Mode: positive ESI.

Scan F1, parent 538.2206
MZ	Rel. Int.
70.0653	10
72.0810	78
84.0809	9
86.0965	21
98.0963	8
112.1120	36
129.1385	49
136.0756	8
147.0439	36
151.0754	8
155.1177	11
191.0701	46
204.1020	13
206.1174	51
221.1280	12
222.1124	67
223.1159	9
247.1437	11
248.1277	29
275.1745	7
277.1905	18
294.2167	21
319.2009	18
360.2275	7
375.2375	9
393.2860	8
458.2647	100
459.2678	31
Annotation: Likely formula C25H35N3O8S ([M+H]+, ion C25H36N3O8S+). Confidence 0.87. RT 127 s.
Annotated peaks: 70.0653 C4H8N+ | 72.0810 C4H10N+ | 84.0809 C5H10N+ | 86.0965 C5H12N+ | 98.0963 C6H12N+ | 112.1120 C7H14N+ | 129.1385 C7H17N2+ | 136.0756 C8H10NO+ | 147.0439 C9H7O2+ | 151.0754 C9H11O2+ | 155.1177 C8H15N2O+ | 191.0701 C11H11O3+ | 204.1020 C12H14NO2+ | 206.1174 C12H16NO2+ | 221.1280 C12H17N2O2+ | 222.1124 C12H16NO3+ | 247.1437 C14H19N2O2+ | 248.1277 C14H18NO3+ | 275.1745 C16H23N2O2+ | 277.1905 C16H25N2O2+ | 294.2167 C16H28N3O2+ | 319.2009 C18H27N2O3+ | 360.2275 C20H30N3O3+ | 458.2647 C25H36N3O5+ (SO3 lost)

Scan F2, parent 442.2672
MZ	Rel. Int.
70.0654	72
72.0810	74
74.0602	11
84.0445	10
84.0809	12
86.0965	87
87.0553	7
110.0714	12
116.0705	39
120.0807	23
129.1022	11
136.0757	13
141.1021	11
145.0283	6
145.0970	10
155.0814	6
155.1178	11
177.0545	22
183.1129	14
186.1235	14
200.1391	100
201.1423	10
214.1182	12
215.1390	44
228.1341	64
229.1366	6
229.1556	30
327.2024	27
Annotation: Likely formula C20H35N5O6 ([M+H]+, ion C20H36N5O6+). Likely class: Carboxylic acids and derivatives. Confidence 0.90. RT 127 s.
Annotated peaks: 70.0654 C4H8N+ | 72.0810 C4H10N+ | 74.0602 C3H8NO+ | 84.0445 C4H6NO+ | 84.0809 C5H10N+ | 86.0965 C5H12N+ | 87.0553 C3H7N2O+ | 110.0714 C5H8N3+ | 116.0705 C5H10NO2+ | 129.1022 C6H13N2O+ | 136.0757 C8H10NO+ | 141.1021 C7H13N2O+ | 145.0283 C9H5O2+ | 145.0970 C6H13N2O2+ | 155.0814 C7H11N2O2+ | 155.1178 C8H15N2O+ | 177.0545 C10H9O3+ | 183.1129 C9H15N2O2+ | 186.1235 C8H16N3O2+ | 200.1391 C9H18N3O2+ | 214.1182 C9H16N3O3+ | 215.1390 C10H19N2O3+ | 228.1341 C10H18N3O3+ | 229.1556 C11H21N2O3+ | 327.2024 C15H27N4O4+
Structure candidates for C20H35N5O6 [M+H]+, most likely first: CCC(C)C(NC(=O)C(N)CC(N)=O)C(=O)NC(C(=O)N1CCCC1C(=O)O)C(C)C (in silico), p=0.10 | CC(C)CC(NC(=O)C(N)CC(N)=O)C(=O)NC(C(=O)N1CCCC1C(=O)O)C(C)C (in silico), p=0.03 | none of these, p=0.87

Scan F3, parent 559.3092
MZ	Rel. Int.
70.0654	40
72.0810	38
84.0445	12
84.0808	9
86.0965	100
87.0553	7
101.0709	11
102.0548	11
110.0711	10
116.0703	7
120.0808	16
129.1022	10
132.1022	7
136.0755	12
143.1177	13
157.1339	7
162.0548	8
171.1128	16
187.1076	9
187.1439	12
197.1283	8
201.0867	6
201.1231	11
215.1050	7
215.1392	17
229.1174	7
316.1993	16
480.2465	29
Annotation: Tentative composition C24H43N6O9+. A better scan would help confirm this. Confidence 0.71. RT 127 s.
Annotated peaks: 70.0654 C4H8N+ | 72.0810 C4H10N+ | 84.0445 C4H6NO+ | 84.0808 C5H10N+ | 86.0965 C5H12N+ | 87.0553 C3H7N2O+ | 101.0709 C4H9N2O+ | 102.0548 C4H8NO2+ | 110.0711 C5H8N3+ | 116.0703 C5H10NO2+ | 129.1022 C6H13N2O+ | 132.1022 C6H14NO2+ | 136.0755 C8H10NO+ | 143.1177 C7H15N2O+ | 157.1339 C8H17N2O+ | 162.0548 C9H8NO2+ | 171.1128 C8H15N2O2+ | 187.1076 C8H15N2O3+ | 187.1439 C9H19N2O2+ | 197.1283 C10H17N2O2+ | 201.0867 C8H13N2O4+ | 201.1231 C9H17N2O3+ | 215.1392 C10H19N2O3+ | 229.1174 C10H17N2O4+ | 480.2465 C22H34N5O7+ (C2H9NO2 lost)

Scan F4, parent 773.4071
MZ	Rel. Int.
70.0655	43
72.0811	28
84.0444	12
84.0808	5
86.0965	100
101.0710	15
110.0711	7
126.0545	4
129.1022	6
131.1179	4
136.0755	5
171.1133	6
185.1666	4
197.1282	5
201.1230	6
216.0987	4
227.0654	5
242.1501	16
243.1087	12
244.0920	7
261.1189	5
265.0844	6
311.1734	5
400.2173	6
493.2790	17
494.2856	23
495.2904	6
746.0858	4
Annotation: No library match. No confident formula. Low-mass fragments fit 110.0711 C5H8N3+, 101.0710 C4H9N2O+, 86.0965 C5H12N+, 84.0808 C5H10N+, 84.0444 C4H6NO+, 72.0811 C4H10N+, 70.0655 C4H8N+. RT 128 s.

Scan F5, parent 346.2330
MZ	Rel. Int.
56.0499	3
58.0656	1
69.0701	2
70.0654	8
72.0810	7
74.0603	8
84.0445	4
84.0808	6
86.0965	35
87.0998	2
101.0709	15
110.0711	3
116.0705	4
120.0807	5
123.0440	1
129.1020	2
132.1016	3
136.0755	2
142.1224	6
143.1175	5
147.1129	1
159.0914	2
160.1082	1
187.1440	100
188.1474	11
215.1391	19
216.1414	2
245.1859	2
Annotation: Tentatively Thr-Leu-Ile, CCC(C)C(NC(=O)C(CC(C)C)NC(=O)C(N)C(C)O)C(=O)O or a related isomer (C16H31N3O5, [M+H]+). Likely class: Polypeptides. Confidence 0.52. RT 128 s.
Annotated peaks: 70.0654 C4H8N+ | 72.0810 C4H10N+ | 74.0603 C3H8NO+ | 84.0808 C5H10N+ | 86.0965 C5H12N+ | 101.0709 C4H9N2O+ | 142.1224 C8H16NO+ | 143.1175 C7H15N2O+ | 187.1440 C9H19N2O2+ | 215.1391 C10H19N2O3+
Structure candidates for C16H31N3O5 [M+H]+, most likely first: Thr-Ile-Ile, CCC(C)C(NC(=O)C(NC(=O)C(N)C(C)O)C(C)CC)C(=O)O, p=0.13 | Thr-Ile-Leu, CCC(C)C(NC(=O)C(N)C(C)O)C(=O)NC(CC(C)C)C(=O)O, p=0.07 | Thr-Leu-Ile, CCC(C)C(NC(=O)C(CC(C)C)NC(=O)C(N)C(C)O)C(=O)O, p=0.05 | none of these, p=0.75

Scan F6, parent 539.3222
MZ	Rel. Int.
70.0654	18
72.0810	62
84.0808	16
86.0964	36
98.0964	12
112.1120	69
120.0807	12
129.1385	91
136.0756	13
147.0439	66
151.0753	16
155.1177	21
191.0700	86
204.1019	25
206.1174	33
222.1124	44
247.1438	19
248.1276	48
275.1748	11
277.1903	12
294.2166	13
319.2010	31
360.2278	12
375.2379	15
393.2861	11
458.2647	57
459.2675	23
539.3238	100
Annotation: Likely formula C30H42N4O5 ([M+H]+, ion C30H43N4O5+). Confidence 0.82. RT 128 s.
Annotated peaks: 70.0654 C4H8N+ | 72.0810 C4H10N+ | 84.0808 C5H10N+ | 86.0964 C5H12N+ | 98.0964 C6H12N+ | 112.1120 C7H14N+ | 129.1385 C7H17N2+ | 136.0756 C8H10NO+ | 147.0439 C9H7O2+ | 151.0753 C9H11O2+ | 155.1177 C8H15N2O+ | 191.0700 C11H11O3+ | 204.1019 C12H14NO2+ | 206.1174 C12H16NO2+ | 222.1124 C12H16NO3+ | 247.1438 C14H19N2O2+ | 248.1276 C14H18NO3+ | 275.1748 C16H23N2O2+ | 277.1903 C16H25N2O2+ | 294.2166 C16H28N3O2+ | 319.2010 C18H27N2O3+ | 360.2278 C20H30N3O3+ | 375.2379 C20H31N4O3+ | 393.2861 C21H37N4O3+ | 458.2647 C25H36N3O5+ (C5H7N lost) | 539.3238 C30H43N4O5+ precursor
Structure candidates for C30H42N4O5 [M+H]+, most likely first: COc1ccc(C=CC(=O)N2CCCCNCCCNC(c3ccc(O)cc3)CC(=O)NCCC2)cc1OC (in silico), p=0.11 | none of these, p=0.89

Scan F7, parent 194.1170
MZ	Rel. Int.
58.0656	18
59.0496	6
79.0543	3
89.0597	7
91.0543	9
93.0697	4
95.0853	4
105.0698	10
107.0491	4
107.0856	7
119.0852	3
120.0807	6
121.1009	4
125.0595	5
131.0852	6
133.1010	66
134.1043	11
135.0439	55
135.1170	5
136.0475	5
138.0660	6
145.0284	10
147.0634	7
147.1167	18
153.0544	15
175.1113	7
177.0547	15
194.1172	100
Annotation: Likely formula C11H15NO2 ([M+H]+, ion C11H16NO2+). Confidence 0.85. RT 128 s.
Annotated peaks: 58.0656 C3H8N+ | 59.0496 C3H7O+ | 79.0543 C6H7+ | 91.0543 C7H7+ | 93.0697 C7H9+ | 95.0853 C7H11+ (C4H5NO2 lost) | 105.0698 C8H9+ (C3H7NO2 lost) | 107.0491 C7H7O+ (C4H9NO lost) | 107.0856 C8H11+ (C3H5NO2 lost) | 119.0852 C9H11+ (C2H5NO2 lost) | 121.1009 C9H13+ (C2H3NO2 lost) | 125.0595 C7H9O2+ (C4H7N lost) | 131.0852 C10H11+ (CH5NO2 lost) | 133.1010 C10H13+ (CH3NO2 lost) | 135.0439 C8H7O2+ (C3H9N lost) | 135.1170 C10H15+ (CHNO2 lost) | 194.1172 C11H16NO2+ precursor

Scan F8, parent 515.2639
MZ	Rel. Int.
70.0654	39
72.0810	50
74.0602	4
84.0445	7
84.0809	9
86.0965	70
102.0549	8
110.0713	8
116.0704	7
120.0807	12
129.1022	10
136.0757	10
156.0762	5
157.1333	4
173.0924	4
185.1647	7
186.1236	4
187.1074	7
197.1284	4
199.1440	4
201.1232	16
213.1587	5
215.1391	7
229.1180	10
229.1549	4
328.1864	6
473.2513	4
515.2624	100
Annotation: Tentative composition C28H36N4NaO4+. This ion alone may not settle the call. Confidence 0.67. RT 129 s.
Annotated peaks: 70.0654 C4H8N+ | 72.0810 C4H10N+ | 74.0602 C3H8NO+ | 84.0445 C4H6NO+ | 84.0809 C5H10N+ | 86.0965 C5H12N+ | 102.0549 C4H8NO2+ | 110.0713 C5H8N3+ | 116.0704 C5H10NO2+ | 129.1022 C6H13N2O+ | 136.0757 C8H10NO+ | 156.0762 C6H10N3O2+ | 157.1333 C8H17N2O+ | 173.0924 C7H13N2O3+ | 185.1647 C10H21N2O+ | 186.1236 C8H16N3O2+ | 187.1074 C8H15N2O3+ | 197.1284 C10H17N2O2+ | 199.1440 C10H19N2O2+ | 201.1232 C9H17N2O3+ | 213.1587 C11H21N2O2+ | 215.1391 C10H19N2O3+ | 229.1180 C10H17N2O4+ | 229.1549 C11H21N2O3+ | 473.2513 C26H34N4NaO3+ (C2H2O lost) | 515.2624 C28H36N4NaO4+ precursor

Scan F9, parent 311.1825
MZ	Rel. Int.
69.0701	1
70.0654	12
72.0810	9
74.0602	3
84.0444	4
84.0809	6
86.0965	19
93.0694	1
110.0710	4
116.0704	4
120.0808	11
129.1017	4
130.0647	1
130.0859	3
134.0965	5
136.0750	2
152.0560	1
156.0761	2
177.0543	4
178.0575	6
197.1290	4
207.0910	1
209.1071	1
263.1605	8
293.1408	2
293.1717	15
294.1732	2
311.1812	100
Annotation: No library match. Candidate ion formulas, none certain: C13H23N6O3+ 0.86. If right, neutral C13H22N6O3, [M+H]+. Under C13H23N6O3+: fragments: 293.1717 C13H21N6O2+, 263.1605 C12H19N6O+, 197.1290 C10H17N2O2+, 156.0761 C6H10N3O2+, 152.0560 C5H6N5O+, 136.0750 C8H10NO+, 134.0965 C9H12N+, 130.0859 C6H12NO2+, 130.0647 C9H8N+, 129.1017 C6H13N2O+, 116.0704 C5H10NO2+, 110.0710 C5H8N3+, 93.0694 C7H9+, 86.0965 C5H12N+, 84.0809 C5H10N+, 84.0444 C4H6NO+, 74.0602 C3H8NO+, 72.0810 C4H10N+, 70.0654 C4H8N+, 69.0701 C5H9+. Losses from the precursor: H2O to 293.1717. RT 129 s.

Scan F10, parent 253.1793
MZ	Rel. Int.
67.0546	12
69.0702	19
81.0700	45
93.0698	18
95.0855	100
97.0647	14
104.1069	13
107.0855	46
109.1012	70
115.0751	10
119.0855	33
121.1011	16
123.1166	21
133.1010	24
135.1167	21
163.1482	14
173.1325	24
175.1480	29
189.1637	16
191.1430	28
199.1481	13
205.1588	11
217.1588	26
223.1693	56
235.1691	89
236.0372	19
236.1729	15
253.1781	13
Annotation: Likely formula C15H24O3 ([M+H]+, ion C15H25O3+). Confidence 0.88. RT 129 s.
Annotated peaks: 67.0546 C5H7+ | 69.0702 C5H9+ | 81.0700 C6H9+ | 93.0698 C7H9+ | 95.0855 C7H11+ | 97.0647 C6H9O+ | 107.0855 C8H11+ | 109.1012 C8H13+ | 115.0751 C6H11O2+ | 119.0855 C9H11+ | 121.1011 C9H13+ | 123.1166 C9H15+ | 133.1010 C10H13+ | 135.1167 C10H15+ | 163.1482 C12H19+ (C3H6O3 lost) | 173.1325 C13H17+ (C2H8O3 lost) | 175.1480 C13H19+ (C2H6O3 lost) | 189.1637 C14H21+ (CH2O2 + H2O lost) | 191.1430 C13H19O+ (C2H6O2 lost) | 199.1481 C15H19+ (3 H2O lost) | 205.1588 C14H21O+ (CH4O2 lost) | 217.1588 C15H21O+ (2 H2O lost) | 223.1693 C14H23O2+ (CH2O lost) | 235.1691 C15H23O2+ (H2O lost) | 253.1781 C15H25O3+ precursor

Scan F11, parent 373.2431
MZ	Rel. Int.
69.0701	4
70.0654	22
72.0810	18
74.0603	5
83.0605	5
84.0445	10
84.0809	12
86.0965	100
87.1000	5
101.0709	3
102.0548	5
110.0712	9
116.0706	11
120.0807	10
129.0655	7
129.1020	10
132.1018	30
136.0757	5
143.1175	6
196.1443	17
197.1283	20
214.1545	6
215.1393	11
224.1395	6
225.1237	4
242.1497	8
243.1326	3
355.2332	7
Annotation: Tentatively Gln-Leu-Ile, CCC(C)C(NC(=O)C(CC(C)C)NC(=O)C(N)CCC(N)=O)C(=O)O or a related isomer (C17H32N4O5, [M+H]+). Likely class: Carboxylic acids and derivatives. Confidence 0.51. RT 130 s.
Annotated peaks: 69.0701 C5H9+ | 70.0654 C4H8N+ | 72.0810 C4H10N+ | 74.0603 C3H8NO+ | 83.0605 C4H7N2+ | 84.0445 C4H6NO+ | 84.0809 C5H10N+ | 86.0965 C5H12N+ | 102.0548 C4H8NO2+ | 110.0712 C5H8N3+ | 116.0706 C5H10NO2+ | 129.0655 C5H9N2O2+ | 129.1020 C6H13N2O+ | 132.1018 C6H14NO2+ | 136.0757 C8H10NO+ | 143.1175 C7H15N2O+ | 196.1443 C10H18N3O+ | 197.1283 C10H17N2O2+ | 214.1545 C10H20N3O2+ | 215.1393 C10H19N2O3+ | 224.1395 C11H18N3O2+ | 225.1237 C11H17N2O3+ | 242.1497 C11H20N3O3+ | 355.2332 C17H31N4O4+ (H2O lost)

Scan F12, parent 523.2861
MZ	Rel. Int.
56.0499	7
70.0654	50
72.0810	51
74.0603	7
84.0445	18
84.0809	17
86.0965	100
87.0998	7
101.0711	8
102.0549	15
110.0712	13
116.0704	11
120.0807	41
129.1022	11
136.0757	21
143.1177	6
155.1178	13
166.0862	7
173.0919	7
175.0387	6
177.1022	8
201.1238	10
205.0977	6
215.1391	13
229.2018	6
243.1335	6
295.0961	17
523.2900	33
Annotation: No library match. Candidate ion formulas, none certain: C23H43N2O11+ 0.52. Under C23H43N2O11+: main product ions: 243.1335 C11H19N2O4+, 215.1391 C10H19N2O3+, 205.0977 C11H13N2O2+, 201.1238 C9H17N2O3+, 177.1022 C10H13N2O+, 175.0387 C10H7O3+, 173.0919 C7H13N2O3+, 166.0862 C9H12NO2+, 155.1178 C8H15N2O+, 143.1177 C7H15N2O+, 136.0757 C8H10NO+, 129.1022 C6H13N2O+, 116.0704 C5H10NO2+, 102.0549 C4H8NO2+, 101.0711 C4H9N2O+, 86.0965 C5H12N+, 84.0809 C5H10N+, 84.0445 C4H6NO+, 74.0603 C3H8NO+, 72.0810 C4H10N+, 70.0654 C4H8N+, 56.0499 C3H6N+. RT 130 s.

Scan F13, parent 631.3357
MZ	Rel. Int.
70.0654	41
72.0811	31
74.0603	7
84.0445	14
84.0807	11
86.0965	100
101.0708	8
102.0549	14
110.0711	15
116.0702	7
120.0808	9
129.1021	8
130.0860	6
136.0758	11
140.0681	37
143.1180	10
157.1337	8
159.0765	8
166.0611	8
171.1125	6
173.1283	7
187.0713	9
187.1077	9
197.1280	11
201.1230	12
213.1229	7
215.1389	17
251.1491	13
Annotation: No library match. No confident formula. Low-mass fragments fit 159.0765 C6H11N2O3+, 157.1337 C8H17N2O+, 143.1180 C7H15N2O+, 136.0758 C8H10NO+, 116.0702 C5H10NO2+, 110.0711 C5H8N3+, 102.0549 C4H8NO2+, 101.0708 C4H9N2O+, 86.0965 C5H12N+, 84.0807 C5H10N+, 84.0445 C4H6NO+, 74.0603 C3H8NO+, 72.0811 C4H10N+, 70.0654 C4H8N+. RT 130 s.

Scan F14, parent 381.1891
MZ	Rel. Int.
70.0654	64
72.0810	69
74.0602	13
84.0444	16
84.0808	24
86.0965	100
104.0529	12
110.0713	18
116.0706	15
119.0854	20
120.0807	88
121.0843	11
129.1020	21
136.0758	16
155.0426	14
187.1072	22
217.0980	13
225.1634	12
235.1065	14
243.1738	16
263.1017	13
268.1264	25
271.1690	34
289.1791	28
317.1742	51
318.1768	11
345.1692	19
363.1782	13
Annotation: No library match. No confident formula. Losses from the precursor: H2O to 363.1782, 2 H2O to 345.1692, CH2O2 + H2O to 317.1742. Low-mass fragments fit 136.0758 C8H10NO+, 119.0854 C9H11+, 116.0706 C5H10NO2+, 86.0965 C5H12N+, 84.0808 C5H10N+, 84.0444 C4H6NO+, 74.0602 C3H8NO+, 72.0810 C4H10N+, 70.0654 C4H8N+. RT 131 s.

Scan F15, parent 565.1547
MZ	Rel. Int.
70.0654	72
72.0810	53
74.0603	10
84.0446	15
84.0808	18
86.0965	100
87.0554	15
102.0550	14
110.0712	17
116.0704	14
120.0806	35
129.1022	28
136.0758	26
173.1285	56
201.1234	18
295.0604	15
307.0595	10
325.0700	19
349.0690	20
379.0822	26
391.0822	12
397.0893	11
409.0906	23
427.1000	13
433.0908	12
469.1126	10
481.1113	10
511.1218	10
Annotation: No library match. No confident formula. Low-mass fragments fit 136.0758 C8H10NO+, 116.0704 C5H10NO2+, 110.0712 C5H8N3+, 102.0550 C4H8NO2+, 87.0554 C3H7N2O+, 86.0965 C5H12N+, 84.0808 C5H10N+, 84.0446 C4H6NO+, 74.0603 C3H8NO+, 72.0810 C4H10N+, 70.0654 C4H8N+. RT 131 s.

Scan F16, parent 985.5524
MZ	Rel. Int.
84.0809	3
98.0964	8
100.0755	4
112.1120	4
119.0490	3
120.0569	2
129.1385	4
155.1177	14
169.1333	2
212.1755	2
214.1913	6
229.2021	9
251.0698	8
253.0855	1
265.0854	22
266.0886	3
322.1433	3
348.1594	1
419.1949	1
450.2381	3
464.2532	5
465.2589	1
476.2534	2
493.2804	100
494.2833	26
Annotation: Tentative composition C56H73N8O8+. Confidence 0.62. RT 131 s.
Annotated peaks: 98.0964 C6H12N+ | 155.1177 C8H15N2O+ | 214.1913 C11H24N3O+ | 229.2021 C11H25N4O+ | 251.0698 C16H11O3+

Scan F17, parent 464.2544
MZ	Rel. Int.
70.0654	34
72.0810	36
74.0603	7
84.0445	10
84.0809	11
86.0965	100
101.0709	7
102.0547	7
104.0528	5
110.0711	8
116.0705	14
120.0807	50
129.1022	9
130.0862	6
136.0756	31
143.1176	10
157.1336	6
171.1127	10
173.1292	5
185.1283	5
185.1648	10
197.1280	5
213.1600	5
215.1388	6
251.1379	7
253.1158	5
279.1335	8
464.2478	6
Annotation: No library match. Candidate ion formulas, none certain: C27H34N3O4+ 0.50. Low-mass fragments fit 157.1336 C8H17N2O+, 116.0705 C5H10NO2+, 110.0711 C5H8N3+, 102.0547 C4H8NO2+, 101.0709 C4H9N2O+, 86.0965 C5H12N+, 84.0809 C5H10N+, 84.0445 C4H6NO+, 74.0603 C3H8NO+, 72.0810 C4H10N+, 70.0654 C4H8N+. RT 132 s.

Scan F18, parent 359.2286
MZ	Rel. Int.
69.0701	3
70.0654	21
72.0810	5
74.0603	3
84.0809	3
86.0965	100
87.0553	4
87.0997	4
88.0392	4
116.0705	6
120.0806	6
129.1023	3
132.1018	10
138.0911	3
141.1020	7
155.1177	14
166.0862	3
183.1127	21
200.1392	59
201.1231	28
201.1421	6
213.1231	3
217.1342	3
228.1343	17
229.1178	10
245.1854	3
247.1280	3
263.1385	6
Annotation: Tentatively Asn-Leu-Ile, CCC(C)C(NC(=O)C(CC(C)C)NC(=O)C(N)CC(N)=O)C(=O)O or a related isomer (C16H30N4O5, [M+H]+). Likely class: Polypeptides. Confidence 0.52. RT 134 s.
Annotated peaks: 70.0654 C4H8N+ | 72.0810 C4H10N+ | 86.0965 C5H12N+ | 116.0705 C5H10NO2+ | 132.1018 C6H14NO2+ | 141.1020 C7H13N2O+ | 155.1177 C8H15N2O+ | 183.1127 C9H15N2O2+ | 200.1392 C9H18N3O2+ | 201.1231 C9H17N2O3+ | 228.1343 C10H18N3O3+ | 229.1178 C10H17N2O4+ | 263.1385 C14H19N2O3+ (C2H12N2O2 lost)

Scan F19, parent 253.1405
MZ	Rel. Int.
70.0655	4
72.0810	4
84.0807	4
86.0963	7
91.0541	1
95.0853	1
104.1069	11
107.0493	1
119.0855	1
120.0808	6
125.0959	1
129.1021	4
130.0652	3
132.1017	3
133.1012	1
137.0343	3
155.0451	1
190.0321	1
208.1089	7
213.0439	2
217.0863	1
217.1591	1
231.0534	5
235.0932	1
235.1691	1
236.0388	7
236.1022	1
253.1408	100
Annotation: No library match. No confident formula. Low-mass fragments fit 130.0652 C9H8N+, 104.1069 C5H14NO+, 95.0853 C7H11+, 86.0963 C5H12N+, 84.0807 C5H10N+, 72.0810 C4H10N+, 70.0655 C4H8N+. RT 135 s.

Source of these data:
Species: Mus musculus
MS platform: Q Exactive
Material: feces
Method: C18 UHPLC, Q Exactive, positive mode
Strain: C57BL/6N
Study: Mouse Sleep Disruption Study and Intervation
